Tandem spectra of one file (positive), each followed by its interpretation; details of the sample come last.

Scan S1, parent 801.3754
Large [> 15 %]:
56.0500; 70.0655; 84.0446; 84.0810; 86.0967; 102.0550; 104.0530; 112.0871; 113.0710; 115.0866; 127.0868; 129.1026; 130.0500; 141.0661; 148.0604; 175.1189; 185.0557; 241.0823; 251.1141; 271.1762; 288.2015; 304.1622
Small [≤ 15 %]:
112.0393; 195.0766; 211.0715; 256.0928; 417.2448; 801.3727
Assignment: By mass alone: 115.0866 C5H11N2O+, 113.0710 C5H9N2O+, 112.0871 C5H10N3+, 102.0550 C4H8NO2+, 86.0967 C5H12N+, 84.0810 C5H10N+, 84.0446 C4H6NO+, 70.0655 C4H8N+. RT 208 s.

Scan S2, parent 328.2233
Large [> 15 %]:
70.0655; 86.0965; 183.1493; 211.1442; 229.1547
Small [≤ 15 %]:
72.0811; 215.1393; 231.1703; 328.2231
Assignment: [M+H]+ of C16H29N3O4; a weak lead is CCC(C)C(NC(=O)C1CCCN1C(=O)C(N)C(C)C)C(=O)O or something close to it. RT 209 s.
Structure candidates for C16H29N3O4 [M+H]+, most likely first: 0.28 Ile-Pro-Val, CCC(C)C(N)C(=O)N1CCCC1C(=O)NC(C(=O)O)C(C)C; 0.10 Leu-Pro-Val, CC(C)CC(N)C(=O)N1CCCC1C(=O)NC(C(=O)O)C(C)C; 0.03 CCC(C)C(NC(=O)C1CCCN1C(=O)C(N)C(C)C)C(=O)O; 0.59 not listed

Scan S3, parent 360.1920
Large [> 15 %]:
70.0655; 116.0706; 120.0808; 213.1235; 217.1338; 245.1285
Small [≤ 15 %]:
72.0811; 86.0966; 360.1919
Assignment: [M+H]+ of C19H25N3O4; probably Phe-Pro-Pro, NC(Cc1ccccc1)C(=O)N1CCCC1C(=O)N1CCCC1C(=O)O or a near isomer. Likely class: Polypeptides. RT 209 s.
Structure candidates for C19H25N3O4 [M+H]+, most likely first: 0.74 Phe-Pro-Pro, NC(Cc1ccccc1)C(=O)N1CCCC1C(=O)N1CCCC1C(=O)O; 0.26 not listed

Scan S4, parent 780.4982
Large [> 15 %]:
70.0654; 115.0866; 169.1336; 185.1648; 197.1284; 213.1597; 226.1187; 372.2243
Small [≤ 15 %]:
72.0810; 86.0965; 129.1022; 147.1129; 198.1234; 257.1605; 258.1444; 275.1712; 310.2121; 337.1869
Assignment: Fragments: 226.1187 C10H16N3O3+, 213.1597 C11H21N2O2+, 169.1336 C9H17N2O+, 70.0654 C4H8N+. [M+H]+ of C37H65N9O9; a weak lead is CC(C)CC(NC(=O)C(N)C(C)C)C(=O)N1CCCC1C(=O)NC(C(=O)N1CCCC1C(=O)NC(CCC(N)=O)C(=O)NC(CCCCN)C(=O)O)C(C)C or something close to it. Likely class: Carboxylic acids and derivatives. RT 213 s.
Structure candidates for C37H65N9O9 [M+H]+, most likely first: 0.14 CC(C)CC(NC(=O)C(N)C(C)C)C(=O)N1CCCC1C(=O)NC(C(=O)N1CCCC1C(=O)NC(CCC(N)=O)C(=O)NC(CCCCN)C(=O)O)C(C)C; 0.86 not listed

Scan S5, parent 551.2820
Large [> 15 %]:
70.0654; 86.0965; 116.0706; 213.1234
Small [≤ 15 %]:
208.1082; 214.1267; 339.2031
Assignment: Tentative composition C25H39N6O8+. Another ion of the same compound would help confirm this. RT 214 s.

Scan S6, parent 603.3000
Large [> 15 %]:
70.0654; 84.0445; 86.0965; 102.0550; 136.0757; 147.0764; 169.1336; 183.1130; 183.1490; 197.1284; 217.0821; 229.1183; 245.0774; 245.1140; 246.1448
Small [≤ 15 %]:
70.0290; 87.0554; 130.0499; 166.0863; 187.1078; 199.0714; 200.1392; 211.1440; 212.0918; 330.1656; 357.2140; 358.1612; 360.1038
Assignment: By mass alone: 169.1336 C9H17N2O+, 147.0764 C5H11N2O3+, 136.0757 C8H10NO+, 130.0499 C5H8NO3+, 102.0550 C4H8NO2+, 86.0965 C5H12N+, 84.0445 C4H6NO+, 70.0654 C4H8N+. RT 215 s.

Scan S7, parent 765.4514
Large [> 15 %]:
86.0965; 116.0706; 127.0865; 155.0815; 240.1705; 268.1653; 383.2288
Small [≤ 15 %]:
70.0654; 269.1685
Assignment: Tentative composition C36H61N8O10+. Another ion of the same compound would help confirm this. RT 218 s.

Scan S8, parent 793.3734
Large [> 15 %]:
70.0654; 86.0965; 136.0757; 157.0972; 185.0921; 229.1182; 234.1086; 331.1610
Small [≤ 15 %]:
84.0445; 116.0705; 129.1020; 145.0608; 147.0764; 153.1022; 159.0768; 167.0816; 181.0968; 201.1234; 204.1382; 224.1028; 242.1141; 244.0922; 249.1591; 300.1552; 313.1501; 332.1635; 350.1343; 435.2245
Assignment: By mass alone: 157.0972 C7H13N2O2+, 153.1022 C8H13N2O+, 147.0764 C5H11N2O3+, 145.0608 C5H9N2O3+, 136.0757 C8H10NO+, 86.0965 C5H12N+, 84.0445 C4H6NO+, 70.0654 C4H8N+. RT 218 s.

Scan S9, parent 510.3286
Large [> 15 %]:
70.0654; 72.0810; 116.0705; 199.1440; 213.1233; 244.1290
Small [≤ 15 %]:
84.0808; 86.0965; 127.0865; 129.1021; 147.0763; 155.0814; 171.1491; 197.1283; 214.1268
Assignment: Fragment formulas: 244.1290 C10H18N3O4+, 213.1233 C10H17N2O3+, 72.0810 C4H10N+, 70.0654 C4H8N+. [M+H]+ of C25H43N5O6; probably CC(C)C(N)C(=O)NC(C(=O)NC(C(=O)N1CCCC1C(=O)N1CCCC1C(=O)O)C(C)C)C(C)C or a near isomer. Likely class: Polypeptides. RT 220 s.
Structure candidates for C25H43N5O6 [M+H]+, most likely first: 0.77 CC(C)C(N)C(=O)NC(C(=O)NC(C(=O)N1CCCC1C(=O)N1CCCC1C(=O)O)C(C)C)C(C)C; 0.23 not listed

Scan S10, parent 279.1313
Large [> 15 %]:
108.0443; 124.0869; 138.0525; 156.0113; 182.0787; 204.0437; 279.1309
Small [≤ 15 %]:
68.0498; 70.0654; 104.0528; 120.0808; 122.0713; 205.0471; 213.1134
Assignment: Likely formula C12H20N2O4 ([M+Na]+, ion C12H20N2NaO4+). A better scan would help confirm this. RT 220 s.
Structure candidates for C12H20N2O4 [M+Na]+, most likely first: 0.24 CC(=O)NC(C(=O)N1CCCC1C(=O)O)C(C)C; 0.76 not listed

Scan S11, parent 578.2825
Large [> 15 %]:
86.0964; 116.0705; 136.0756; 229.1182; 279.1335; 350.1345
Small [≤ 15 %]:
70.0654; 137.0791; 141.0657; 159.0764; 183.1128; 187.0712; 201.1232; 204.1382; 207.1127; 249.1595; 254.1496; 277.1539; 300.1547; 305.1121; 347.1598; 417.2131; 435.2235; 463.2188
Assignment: Peaks explained: 229.1182 C10H17N2O4+, 136.0756 C8H10NO+, 116.0705 C5H10NO2+, 86.0964 C5H12N+. [M+H]+ of C27H39N5O9; a weak lead is CC(C)CC(NC(=O)C(CC(=O)O)NC(=O)C(N)Cc1ccc(O)cc1)C(=O)NC(C)C(=O)N1CCCC1C(=O)O or something close to it. Likely class: Polypeptides. RT 220 s.

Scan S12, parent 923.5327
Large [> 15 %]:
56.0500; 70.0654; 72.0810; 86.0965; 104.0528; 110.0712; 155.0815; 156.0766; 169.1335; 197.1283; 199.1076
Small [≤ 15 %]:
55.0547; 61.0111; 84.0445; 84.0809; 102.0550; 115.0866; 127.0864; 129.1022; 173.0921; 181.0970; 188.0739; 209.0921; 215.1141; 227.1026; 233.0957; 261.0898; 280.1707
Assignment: By mass alone: 169.1335 C9H17N2O+, 156.0766 C6H10N3O2+, 155.0815 C7H11N2O2+, 110.0712 C5H8N3+, 86.0965 C5H12N+, 72.0810 C4H10N+, 70.0654 C4H8N+, 56.0500 C3H6N+. RT 226 s.

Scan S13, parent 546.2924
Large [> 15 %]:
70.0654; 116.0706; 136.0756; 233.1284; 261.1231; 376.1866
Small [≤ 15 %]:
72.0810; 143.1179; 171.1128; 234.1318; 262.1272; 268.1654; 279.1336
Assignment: Assigned ions: 233.1284 C13H17N2O2+, 70.0654 C4H8N+. [M+H]+ of C27H39N5O7; a weak lead is CC(N)C(=O)NC(C(=O)N1CCCC1C(=O)NC(Cc1ccc(O)cc1)C(=O)N1CCCC1C(=O)O)C(C)C or something close to it. Likely class: Polypeptides. RT 227 s.
Structure candidates for C27H39N5O7 [M+H]+, most likely first: 0.57 CC(N)C(=O)NC(C(=O)N1CCCC1C(=O)NC(Cc1ccc(O)cc1)C(=O)N1CCCC1C(=O)O)C(C)C; 0.43 not listed

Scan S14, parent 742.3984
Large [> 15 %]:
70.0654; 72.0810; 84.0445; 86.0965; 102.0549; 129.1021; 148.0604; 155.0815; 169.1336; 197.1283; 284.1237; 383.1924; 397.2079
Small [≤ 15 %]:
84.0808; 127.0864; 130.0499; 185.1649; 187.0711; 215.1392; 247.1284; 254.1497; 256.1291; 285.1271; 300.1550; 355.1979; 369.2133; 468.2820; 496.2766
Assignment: Fragment formulas: 284.1237 C12H18N3O5+, 86.0965 C5H12N+, 70.0654 C4H8N+. [M+H]+ of C33H55N7O12; a weak lead is CCC(C)C(NC(=O)C(CCC(=O)O)NC(=O)CNC(=O)C1CCCN1C(=O)C(N)C(C)C)C(=O)NC(C(=O)NC(CCC(=O)O)C(=O)O)C(C)C or something close to it. RT 228 s.
Structure candidates for C33H55N7O12 [M+H]+, most likely first: 0.43 CCC(C)C(NC(=O)C(CCC(=O)O)NC(=O)CNC(=O)C1CCCN1C(=O)C(N)C(C)C)C(=O)NC(C(=O)NC(CCC(=O)O)C(=O)O)C(C)C; 0.03 CC(C)CC(NC(=O)C(CCC(=O)O)NC(=O)CNC(=O)C1CCCN1C(=O)C(N)C(C)C)C(=O)NC(C(=O)NC(CCC(=O)O)C(=O)O)C(C)C (in silico); 0.54 not listed

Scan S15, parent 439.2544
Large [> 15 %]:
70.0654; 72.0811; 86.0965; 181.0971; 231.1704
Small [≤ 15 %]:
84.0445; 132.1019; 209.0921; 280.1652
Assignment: Formula candidates: C21H35N4O6+ (98% of fragment height). By mass alone: 86.0965 C5H12N+, 72.0811 C4H10N+, 70.0654 C4H8N+. RT 228 s.

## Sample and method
Species: Escherichia coli
Instrument: Q Exactive
Preparation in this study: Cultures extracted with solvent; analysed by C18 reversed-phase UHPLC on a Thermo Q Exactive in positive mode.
Method: C18 RP-UHPLC positive, Q Exactive
Data set: cheese cultures - Jan 2018
